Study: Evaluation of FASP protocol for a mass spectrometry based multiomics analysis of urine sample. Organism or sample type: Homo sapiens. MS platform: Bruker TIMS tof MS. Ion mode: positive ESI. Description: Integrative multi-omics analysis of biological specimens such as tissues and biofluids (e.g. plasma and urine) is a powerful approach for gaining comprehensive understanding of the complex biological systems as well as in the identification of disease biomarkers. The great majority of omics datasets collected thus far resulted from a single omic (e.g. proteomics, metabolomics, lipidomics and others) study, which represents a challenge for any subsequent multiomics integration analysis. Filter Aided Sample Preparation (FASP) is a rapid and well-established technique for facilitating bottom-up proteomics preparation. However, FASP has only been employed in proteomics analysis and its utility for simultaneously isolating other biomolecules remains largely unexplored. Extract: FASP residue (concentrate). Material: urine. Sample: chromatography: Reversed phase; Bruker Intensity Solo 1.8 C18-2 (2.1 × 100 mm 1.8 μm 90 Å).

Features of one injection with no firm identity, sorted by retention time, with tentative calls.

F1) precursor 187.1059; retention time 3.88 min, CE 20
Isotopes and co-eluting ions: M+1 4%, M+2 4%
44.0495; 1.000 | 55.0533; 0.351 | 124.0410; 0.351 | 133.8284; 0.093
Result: Tentative composition C8H15N2O3+. Confidence 0.67.
Peak formulas, by exact mass: 55.0533 C4H7+; 44.0495 C2H6N+

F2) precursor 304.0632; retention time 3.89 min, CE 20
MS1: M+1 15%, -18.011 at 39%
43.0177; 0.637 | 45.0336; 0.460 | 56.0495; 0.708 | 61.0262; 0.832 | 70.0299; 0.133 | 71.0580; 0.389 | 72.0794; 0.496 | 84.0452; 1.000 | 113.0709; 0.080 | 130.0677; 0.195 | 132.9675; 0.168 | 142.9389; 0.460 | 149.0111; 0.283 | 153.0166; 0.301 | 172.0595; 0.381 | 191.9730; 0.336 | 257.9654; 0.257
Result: Ion formula C11H14NO9+; adduct and structure open. Another ion of the same compound would help confirm this.

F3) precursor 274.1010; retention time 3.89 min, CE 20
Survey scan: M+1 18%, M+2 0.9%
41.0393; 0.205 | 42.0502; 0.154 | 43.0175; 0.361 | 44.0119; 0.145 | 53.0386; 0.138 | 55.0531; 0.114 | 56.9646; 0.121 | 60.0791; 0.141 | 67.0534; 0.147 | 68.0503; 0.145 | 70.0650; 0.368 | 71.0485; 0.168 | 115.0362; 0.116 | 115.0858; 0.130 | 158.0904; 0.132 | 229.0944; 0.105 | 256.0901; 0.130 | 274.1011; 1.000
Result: Tentative composition C10H16N3O6+. This scan alone may not settle the call. Confidence 0.77.
Peak formulas, by exact mass: 274.1011 precursor; 256.0901 C10H14N3O5+ (loss of H2O); 158.0904 C6H12N3O2+; 115.0858 C5H11N2O+; 71.0485 C4H7O+; 70.0650 C4H8N+; 67.0534 C5H7+; 55.0531 C4H7+; 53.0386 C4H5+; 44.0119 CH2NO+; 43.0175 C2H3O+
